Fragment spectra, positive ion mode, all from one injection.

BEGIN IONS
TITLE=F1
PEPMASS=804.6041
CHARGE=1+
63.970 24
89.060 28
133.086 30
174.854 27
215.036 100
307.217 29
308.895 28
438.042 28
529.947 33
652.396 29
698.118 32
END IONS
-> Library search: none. No formula scored well. RT = 5.0 min Energy setting: 30.

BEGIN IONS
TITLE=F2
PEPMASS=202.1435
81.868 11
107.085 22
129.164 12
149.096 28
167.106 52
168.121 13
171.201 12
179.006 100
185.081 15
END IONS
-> C10H20NO3+; most likely C10H16O3 as [M+NH4]+. No structure assigned. The spectrum may be mixed. RT = 5.0 min Energy setting: 30.

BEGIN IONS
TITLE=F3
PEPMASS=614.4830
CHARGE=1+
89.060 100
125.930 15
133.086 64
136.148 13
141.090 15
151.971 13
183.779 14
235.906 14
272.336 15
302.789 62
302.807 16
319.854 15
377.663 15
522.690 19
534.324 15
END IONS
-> Best ion formula, uncertain: C31H68NO10+. Much of the strong signal is not assigned to this ion. RT = 5.0 min Energy setting: 30.

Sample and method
Mass spectrometer: Thermo Q Exactive HF-X Orbitrap
Run details: method: data-dependent MS2, positive mode; run type: pooled QC; chromatography: Reversed phase; Thermo Accucore C30 (150 x 2.1mm,2.6um); material: Hep3B Cells
Data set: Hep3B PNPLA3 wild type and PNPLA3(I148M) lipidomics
